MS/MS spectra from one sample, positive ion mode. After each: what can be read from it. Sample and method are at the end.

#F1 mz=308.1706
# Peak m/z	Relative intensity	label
87.044	77	C4H7O2+
101.060	100	C5H9O2+
105.055	5	C4H9O3+
113.060	4	C6H9O2+
119.070	91	C5H11O3+
141.055	3
155.070	43	C8H11O3+
159.065	2
173.081	35	C8H13O4+
187.097	13	C9H15O4+
191.092	7	C8H15O5+
205.107	30	C9H17O5+
216.102	2
248.130	3
255.138	2
258.113	2
259.118	5	C12H19O6+
273.149	3
276.082	2
276.123	3
290.141	3
291.148	2
Assignment: [M+NH4]+ of C13H22O7; best candidate, uncertain: COC(=O)CC(C)OC(=O)CC(C)OC(=O)CC(C)O. Class: Carboxylic acids and derivatives. Retention 369 s.
Possible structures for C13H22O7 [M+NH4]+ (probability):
COC(=O)CC(C)OC(=O)CC(C)OC(=O)CC(C)O, p=0.51
something else, p=0.49

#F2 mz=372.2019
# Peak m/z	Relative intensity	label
217.087	55
231.102	53
245.081	41
249.113	39
259.133	39	C16H19O3+
263.092	47
277.107	75	C15H17O5+
277.143	41	C16H21O4+
291.123	38	C16H19O5+
291.159	41	C17H23O4+
295.118	70	C15H19O6+
295.154	40	C16H23O5+
305.102	51
305.139	51	C17H21O5+
309.134	68	C16H21O6+
319.154	42	C18H23O5+
323.112	100
323.149	40	C17H23O6+
337.128	90
337.165	74	C18H25O6+
355.139	65
355.176	38	C18H27O7+
Assignment: C18H30NO7+; most likely C18H26O7 as [M+NH4]+. No structure assigned. Retention 373 s.

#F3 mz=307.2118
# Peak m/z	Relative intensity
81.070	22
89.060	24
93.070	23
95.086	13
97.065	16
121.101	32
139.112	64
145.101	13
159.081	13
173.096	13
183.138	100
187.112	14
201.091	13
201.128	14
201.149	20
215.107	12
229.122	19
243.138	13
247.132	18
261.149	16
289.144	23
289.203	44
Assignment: C15H31O6+; most likely C15H30O6 as [M+H]+. No structure assigned. Retention 379 s.

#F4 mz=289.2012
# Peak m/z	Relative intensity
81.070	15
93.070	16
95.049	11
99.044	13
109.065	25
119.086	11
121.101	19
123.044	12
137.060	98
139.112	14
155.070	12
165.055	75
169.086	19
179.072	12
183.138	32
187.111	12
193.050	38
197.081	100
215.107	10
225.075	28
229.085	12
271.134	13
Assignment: Best ion formula, uncertain: C15H29O5+. Retention 380 s.

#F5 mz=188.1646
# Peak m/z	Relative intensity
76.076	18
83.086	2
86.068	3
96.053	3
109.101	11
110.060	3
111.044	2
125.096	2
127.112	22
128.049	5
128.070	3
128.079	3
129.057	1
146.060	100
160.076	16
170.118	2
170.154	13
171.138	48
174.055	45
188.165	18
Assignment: Best ion formula, uncertain: C10H22NO2+. This spectrum alone may not be enough to confirm it. Retention 384 s.

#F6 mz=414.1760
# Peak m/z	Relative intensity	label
231.102	39	C14H15O3+
259.096	41
273.112	37	C16H17O4+
287.128	38	C17H19O4+
301.144	59	C18H21O4+
305.139	37	C17H21O5+
319.117	60	C17H19O6+
319.154	64	C18H23O5+
329.138	41
333.133	34	C18H21O6+
333.170	52
337.128	45	C17H21O7+
347.112	47	C18H19O7+
347.149	59
351.143	41	C18H23O7+
361.164	45
365.123	56	C18H21O8+
365.160	57
379.137	57
379.176	100
397.142	42
397.186	36
Assignment: C19H28NO9+; most likely C19H24O9 as [M+NH4]+. No structure assigned. Retention 387 s.

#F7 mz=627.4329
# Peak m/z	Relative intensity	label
96.081	10	C6H10N+
114.092	100	C6H12NO+
129.091	7	C7H13O2+
146.118	11	C7H16NO2+
209.165	16	C12H21N2O+
210.149	5	C12H20NO2+
223.145	4
227.176	5	C12H23N2O2+
228.160	18	C12H22NO3+
241.192	7	C13H25N2O2+
242.175	59	C13H24NO3+
259.202	13	C13H27N2O3+
341.244	11	C18H33N2O4+
354.276	9	C19H36N3O3+
355.260	32	C19H35N2O4+
372.286	12	C19H38N3O4+
467.361	8	C25H47N4O4+
468.344	31	C25H46N3O5+
485.371	4	C25H49N4O5+
595.407	12	C31H55N4O7+
609.420	5
627.434	54	precursor
Assignment: [M+H]+ of C32H58N4O8; best candidate, uncertain: COC(=O)CCCCCNC(=O)CCCCCNC(=O)CCCCCNC(=O)CCCCCNC(=O)CCCCC(=O)OC. Class: Fatty Acyls. Retention 387 s.
Possible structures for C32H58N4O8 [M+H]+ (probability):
COC(=O)CCCCCNC(=O)CCCCCNC(=O)CCCCCNC(=O)CCCCCNC(=O)CCCCC(=O)OC, p=0.51
something else, p=0.49

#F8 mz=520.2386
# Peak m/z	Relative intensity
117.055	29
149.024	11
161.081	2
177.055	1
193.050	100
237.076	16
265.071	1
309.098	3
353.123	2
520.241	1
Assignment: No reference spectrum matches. Candidate ion formulas, none certain: C23H38NO12+, score 0.90. The first would be C23H34O12 as [M+NH4]+. Assuming C23H38NO12+: assigned ions: 237.076 C12H13O5+, 193.050 C10H9O4+, 149.024 C8H5O3+, 117.055 C5H9O3+. Retention 389 s.

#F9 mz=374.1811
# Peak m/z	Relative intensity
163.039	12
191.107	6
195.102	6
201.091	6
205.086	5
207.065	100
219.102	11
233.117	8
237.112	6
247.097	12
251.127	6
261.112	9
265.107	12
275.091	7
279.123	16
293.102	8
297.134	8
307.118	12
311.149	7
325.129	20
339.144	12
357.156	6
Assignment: Best ion formula, uncertain: C17H28NO8+. Some main peaks are unassigned, so the spectrum may be mixed. Retention 395 s.

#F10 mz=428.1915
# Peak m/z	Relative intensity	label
245.117	38	C15H17O3+
273.112	46
287.128	39	C17H19O4+
291.123	41	C16H19O5+
301.107	45	C17H17O5+
305.139	36	C17H21O5+
315.122	38	C18H19O5+
315.159	44	C19H23O4+
319.118	47	C17H19O6+
333.133	69	C18H21O6+
333.171	36	C19H25O5+
347.149	33	C19H23O6+
347.186	32
351.144	49	C18H23O7+
361.128	50	C19H21O7+
361.165	36
365.159	44	C19H25O7+
375.181	41
379.137	100
393.154	70	C20H25O8+
393.192	51
411.161	44
Assignment: C20H30NO9+; most likely C20H26O9 as [M+NH4]+. No structure assigned. Retention 405 s.

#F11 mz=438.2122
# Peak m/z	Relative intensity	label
255.104	24
269.154	22	C18H21O2+
283.133	31
297.149	36	C19H21O3+
311.128	22	C19H19O4+
315.159	33	C19H23O4+
325.143	30	C20H21O4+
329.138	27	C19H21O5+
329.175	30	C20H25O4+
339.159	23	C21H23O4+
343.154	61	C20H23O5+
357.170	45	C21H25O5+
361.166	31
371.150	42	C21H23O6+
375.182	86
385.161	43
385.201	22
389.163	43
403.173	100
403.214	27
421.190	75
438.219	22
Assignment: C22H32NO8+; most likely C22H28O8 as [M+NH4]+. No structure assigned. Class: Prenol lipids. Retention 411 s.

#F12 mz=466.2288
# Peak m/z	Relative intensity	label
87.044	76	C4H7O2+
105.055	14	C4H9O3+
111.044	5	C6H7O2+
155.070	100	C8H11O3+
173.081	37	C8H13O4+
187.097	3
191.092	20	C8H15O5+
241.106	9	C12H17O5+
245.139	9	C12H21O5+
259.118	38	C12H19O6+
277.129	18	C12H21O7+
345.155	10	C16H25O8+
353.176	3
363.165	7	C16H27O9+
371.147	4
385.207	3
413.197	3
417.148	4
431.167	3
431.217	4
449.168	3
449.222	3
Assignment: [M+NH4]+ of C20H32O11, probably CC(O)CC(=O)OC(C)CC(=O)OC(C)CC(=O)OC(C)CC(=O)OC(C)CC(=O)O. Class: Carboxylic acids and derivatives. Retention 426 s.
Possible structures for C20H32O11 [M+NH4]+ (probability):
CC(O)CC(=O)OC(C)CC(=O)OC(C)CC(=O)OC(C)CC(=O)OC(C)CC(=O)O, p=0.72
something else, p=0.28

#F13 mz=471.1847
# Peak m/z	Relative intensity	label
81.070	2	C6H9+
99.044	2	C5H7O2+
102.091	12
107.086	1
121.065	1
123.081	1
123.117	3	C9H15+
135.080	1
149.096	1
195.063	24	C8H12NaO4+
213.074	15	C8H14NaO5+
217.087	1
281.100	40	C12H18NaO6+
299.110	23	C12H20NaO7+
367.137	15	C16H24NaO8+
385.147	15	C16H26NaO9+
390.124	1
394.156	1
404.139	2
422.147	2
436.206	2
471.184	100	precursor
Assignment: [M+Na]+ of C20H32O11, probably CC(O)CC(=O)OC(C)CC(=O)OC(C)CC(=O)OC(C)CC(=O)OC(C)CC(=O)O. Class: Carboxylic acids and derivatives. Retention 427 s.
Possible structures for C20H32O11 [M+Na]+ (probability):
CC(O)CC(=O)OC(C)CC(=O)OC(C)CC(=O)OC(C)CC(=O)OC(C)CC(=O)O, p=0.76
something else, p=0.24

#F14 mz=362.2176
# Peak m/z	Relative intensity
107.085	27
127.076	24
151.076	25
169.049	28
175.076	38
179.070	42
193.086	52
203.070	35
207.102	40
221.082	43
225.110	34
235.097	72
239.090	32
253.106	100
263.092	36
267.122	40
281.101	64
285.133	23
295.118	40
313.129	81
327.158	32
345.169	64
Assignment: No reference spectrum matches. No confident formula. Small ions: 151.076 C9H11O2+, 127.076 C7H11O2+, 107.085 C8H11+. Retention 428 s.

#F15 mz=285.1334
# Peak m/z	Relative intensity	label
95.086	23	C7H11+
102.055	39
105.070	25	C8H9+
107.085	20	C8H11+
119.086	24	C9H11+
123.080	28	C8H11O+
147.081	42	C10H11O+
149.096	25	C10H13O+
151.076	39	C9H11O2+
165.091	41	C10H13O2+
175.075	45	C11H11O2+
179.071	79	C10H11O3+
179.107	25	C11H15O2+
193.086	70	C11H13O3+
207.102	54	C12H15O3+
211.096	19	C11H15O4+
221.081	50	C12H13O4+
225.076	20	C11H13O5+
225.112	85	C12H17O4+
235.096	24	C13H15O4+
239.091	18	C12H15O5+
253.106	100
Assignment: C14H21O6+; most likely C14H20O6 as [M+H]+. No structure assigned. Retention 432 s.

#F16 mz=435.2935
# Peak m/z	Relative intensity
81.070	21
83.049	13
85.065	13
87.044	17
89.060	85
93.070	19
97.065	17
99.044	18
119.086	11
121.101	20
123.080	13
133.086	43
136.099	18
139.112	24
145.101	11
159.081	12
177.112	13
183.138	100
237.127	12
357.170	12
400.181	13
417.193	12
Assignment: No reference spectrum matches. No confident formula. Small ions: 145.101 C11H13+, 139.112 C9H15O+, 133.086 C6H13O3+, 123.080 C8H11O+, 121.101 C9H13+, 119.086 C9H11+, 99.044 C5H7O2+, 97.065 C6H9O+, 93.070 C7H9+, 89.060 C4H9O2+, 87.044 C4H7O2+, 85.065 C5H9O+, 83.049 C5H7O+, 81.070 C6H9+. Commonly read as 133.086 (polyethylene glycol unit), 89.060 (polyethylene glycol unit), though other structures fit. Retention 434 s.

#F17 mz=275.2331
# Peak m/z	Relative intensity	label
95.086	2
97.065	2
107.086	2
121.101	2
135.117	9	C10H15+
145.101	2
152.144	5
153.128	6
163.112	3
170.154	3
180.138	6	C11H18NO+
187.111	2
198.149	100	C11H20NO2+
201.091	2
207.138	2
215.106	4
215.143	2
230.175	26	C12H24NO3+
231.159	11
243.101	2
257.119	2
257.153	2
Assignment: Best ion formula, uncertain: C14H31N2O3+. Retention 439 s.

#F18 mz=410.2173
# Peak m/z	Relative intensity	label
89.060	51	C4H9O2+
97.101	44	C7H13+
104.107	20
107.086	20	C8H11+
125.096	84	C8H13O+
133.086	37	C6H13O3+
157.122	22	C9H17O2+
169.122	100	C10H17O2+
184.073	28	C9H12O4+•
257.117	19
299.128	19	C18H19O4+
317.138	35	C18H21O5+
331.117	19
335.149	23	C18H23O6+
345.133	28
349.165	21	C19H25O6+
363.144	47
363.237	50
377.159	39
377.197	21
395.167	29
395.265	20
Assignment: Best ion formula, uncertain: C21H32NO7+. Retention 439 s.

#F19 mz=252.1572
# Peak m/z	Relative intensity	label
82.066	3	C5H8N+
94.065	12	C6H8N+
99.044	7	C5H7O2+
137.060	4	C8H9O2+
147.116	3	C11H15+
149.096	33	C10H13O+
151.075	9	C9H11O2+
164.069	5	C7H11NNaO2+
164.107	4	C10H14NO+
175.111	5	C12H15O+
189.127	7
192.048	8
192.100	14	C9H15NNaO2+
192.138	24	C12H18NO+
217.123	10
220.061	7
220.097	33
220.132	10	C11H19NNaO2+
234.149	12
234.184	5
235.133	34
252.157	100	precursor
Assignment: C12H23NNaO3+; most likely C12H23NO3 as [M+Na]+. No structure assigned. Class: Fatty Acyls. This ion alone may not settle the call. Retention 439 s.

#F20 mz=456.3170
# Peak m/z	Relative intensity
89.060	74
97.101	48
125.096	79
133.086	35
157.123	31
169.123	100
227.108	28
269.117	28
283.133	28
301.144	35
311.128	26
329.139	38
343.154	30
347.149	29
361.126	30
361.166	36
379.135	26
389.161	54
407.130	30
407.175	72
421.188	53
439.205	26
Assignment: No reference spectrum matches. No confident formula. Small ions: 169.123 C10H17O2+, 157.123 C9H17O2+, 133.086 C6H13O3+, 125.096 C8H13O+, 97.101 C7H13+, 89.060 C4H9O2+. Commonly read as 133.086 (polyethylene glycol unit), 89.060 (polyethylene glycol unit), though other structures fit. Retention 445 s.

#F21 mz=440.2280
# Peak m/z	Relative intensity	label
285.113	42
285.149	51
299.164	46	C19H23O3+
313.144	64	C19H21O4+
317.139	44
327.159	65	C20H23O4+
331.124	45
331.154	46	C19H23O5+
345.133	51	C19H21O6+
345.170	82	C20H25O5+
359.153	44
359.185	50	C21H27O5+
363.141	51
363.181	43	C20H27O6+
373.165	75	C21H25O6+
377.200	51
391.131	67
391.182	79
405.151	44
405.195	100
423.161	43
423.202	60	C22H31O8+
Assignment: Composition C22H34NO8+; not identified further. Retention 453 s.

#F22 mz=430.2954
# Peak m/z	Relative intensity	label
93.070	18	C7H9+
95.049	22	C6H7O+
96.081	80	C6H10N+
107.085	19	C8H11+
109.065	23	C7H9O+
112.076	67	C6H10NO+
119.086	21	C9H11+
201.091	17	C13H13O2+
243.102	18	C15H15O3+
261.112	18	C15H17O4+
275.128	18	C16H19O4+
289.108	19
303.123	20
317.139	16
321.134	20
331.118	18
335.150	23
349.129	23
353.161	16
363.144	26
381.155	34
430.296	100	precursor
Assignment: Composition C26H40NO4+; not identified further. A better scan would help confirm this. Retention 461 s.

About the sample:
Source given for the study: Ocean Environmental Samples
Acquired on: Q Exactive
Sample: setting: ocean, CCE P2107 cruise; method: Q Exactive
Data set: 220420 CCEP2107JA EnvMetabOrbi
Keywords: Ocean
Accession: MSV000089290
